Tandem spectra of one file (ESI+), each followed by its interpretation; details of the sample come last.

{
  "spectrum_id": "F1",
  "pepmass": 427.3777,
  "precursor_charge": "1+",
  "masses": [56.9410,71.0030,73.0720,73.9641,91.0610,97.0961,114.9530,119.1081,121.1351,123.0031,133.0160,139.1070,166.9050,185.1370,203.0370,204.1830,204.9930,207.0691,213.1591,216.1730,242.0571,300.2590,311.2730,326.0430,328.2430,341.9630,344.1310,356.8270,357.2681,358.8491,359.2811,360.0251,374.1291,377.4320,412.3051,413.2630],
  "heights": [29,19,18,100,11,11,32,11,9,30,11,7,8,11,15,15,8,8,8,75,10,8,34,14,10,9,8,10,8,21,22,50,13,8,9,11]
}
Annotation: Composition C26H51O4+; not identified further. This scan alone may not settle the call. Much of the strong signal is not assigned to this ion. RT = 19.0 min

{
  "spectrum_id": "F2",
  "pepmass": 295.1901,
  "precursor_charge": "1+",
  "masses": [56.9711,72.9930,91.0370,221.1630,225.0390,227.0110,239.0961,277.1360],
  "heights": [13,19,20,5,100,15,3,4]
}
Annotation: Reads as siloxane background ion. This scan alone may not settle the call. RT = 19.0 min

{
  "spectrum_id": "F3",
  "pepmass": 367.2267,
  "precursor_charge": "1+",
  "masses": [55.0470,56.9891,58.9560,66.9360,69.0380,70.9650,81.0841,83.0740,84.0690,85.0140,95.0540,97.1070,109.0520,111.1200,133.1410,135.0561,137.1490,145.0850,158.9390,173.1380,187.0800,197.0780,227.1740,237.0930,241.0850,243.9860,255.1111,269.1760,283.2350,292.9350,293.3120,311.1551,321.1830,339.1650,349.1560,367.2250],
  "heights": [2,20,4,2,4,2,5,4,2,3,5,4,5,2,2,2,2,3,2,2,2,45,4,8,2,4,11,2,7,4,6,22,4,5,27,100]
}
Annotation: Composition C24H31O3+; not identified further. This scan alone may not settle the call. Much of the strong signal is not assigned to this ion. RT = 19.0 min

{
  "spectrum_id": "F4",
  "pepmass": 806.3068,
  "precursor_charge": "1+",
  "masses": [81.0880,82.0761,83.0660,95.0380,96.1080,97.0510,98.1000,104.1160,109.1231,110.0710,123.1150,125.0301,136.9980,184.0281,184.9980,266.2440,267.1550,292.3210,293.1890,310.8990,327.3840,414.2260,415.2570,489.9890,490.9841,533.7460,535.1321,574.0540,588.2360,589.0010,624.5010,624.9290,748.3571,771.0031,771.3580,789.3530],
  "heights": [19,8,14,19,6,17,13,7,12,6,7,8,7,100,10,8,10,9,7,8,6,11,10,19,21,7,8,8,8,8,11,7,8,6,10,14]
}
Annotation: Not annotated. RT = 19.0 min

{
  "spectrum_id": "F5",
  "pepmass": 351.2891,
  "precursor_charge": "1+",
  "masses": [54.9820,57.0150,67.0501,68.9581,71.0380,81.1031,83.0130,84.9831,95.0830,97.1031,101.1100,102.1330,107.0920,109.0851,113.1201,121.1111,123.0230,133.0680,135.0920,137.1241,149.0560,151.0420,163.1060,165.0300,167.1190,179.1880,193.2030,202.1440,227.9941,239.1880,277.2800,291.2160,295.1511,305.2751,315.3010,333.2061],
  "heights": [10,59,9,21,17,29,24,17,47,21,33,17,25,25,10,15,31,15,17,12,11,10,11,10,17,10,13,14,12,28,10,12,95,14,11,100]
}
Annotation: Not annotated. RT = 19.0 min

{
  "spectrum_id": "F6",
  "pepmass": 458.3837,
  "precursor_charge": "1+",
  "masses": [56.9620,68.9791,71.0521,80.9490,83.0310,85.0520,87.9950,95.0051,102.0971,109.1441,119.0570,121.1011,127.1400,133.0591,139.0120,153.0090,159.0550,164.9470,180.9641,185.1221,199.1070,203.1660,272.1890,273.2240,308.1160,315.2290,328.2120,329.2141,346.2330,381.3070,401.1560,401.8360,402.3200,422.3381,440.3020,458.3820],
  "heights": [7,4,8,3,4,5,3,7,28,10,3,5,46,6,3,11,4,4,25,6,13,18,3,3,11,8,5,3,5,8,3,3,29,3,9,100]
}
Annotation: Precursor loses C4H8 to 402.3200. RT = 19.0 min

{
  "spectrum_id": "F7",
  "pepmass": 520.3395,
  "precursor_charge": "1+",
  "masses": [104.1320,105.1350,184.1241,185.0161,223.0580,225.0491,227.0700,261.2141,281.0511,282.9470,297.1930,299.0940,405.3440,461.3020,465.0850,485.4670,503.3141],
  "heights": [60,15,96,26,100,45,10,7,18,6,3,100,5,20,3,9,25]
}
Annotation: Composition C26H51NO7P+; not identified further. This scan alone may not settle the call. RT = 19.0 min

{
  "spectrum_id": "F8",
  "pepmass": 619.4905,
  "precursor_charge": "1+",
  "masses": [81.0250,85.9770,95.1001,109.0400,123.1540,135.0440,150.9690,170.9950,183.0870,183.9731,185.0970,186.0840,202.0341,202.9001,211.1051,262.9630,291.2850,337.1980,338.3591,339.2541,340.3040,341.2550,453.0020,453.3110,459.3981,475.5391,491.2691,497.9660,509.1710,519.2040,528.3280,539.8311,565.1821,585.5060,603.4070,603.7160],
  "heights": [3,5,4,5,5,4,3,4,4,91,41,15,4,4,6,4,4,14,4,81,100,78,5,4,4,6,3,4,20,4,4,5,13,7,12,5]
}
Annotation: Best ion formula, uncertain: C36H68NaO6+. This scan alone may not settle the call. Much of the strong signal is not assigned to this ion. RT = 19.0 min

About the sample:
Organism or sample type: Homo sapiens
Mass spectrometer: Orbitrap Eclipse
This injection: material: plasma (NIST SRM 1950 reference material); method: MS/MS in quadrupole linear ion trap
Dataset: Maximizing MS/MS Acquisition for Lipidomics Using Capillary Separation and Orbitrap Tribrid Mass Spectrometer
MassIVE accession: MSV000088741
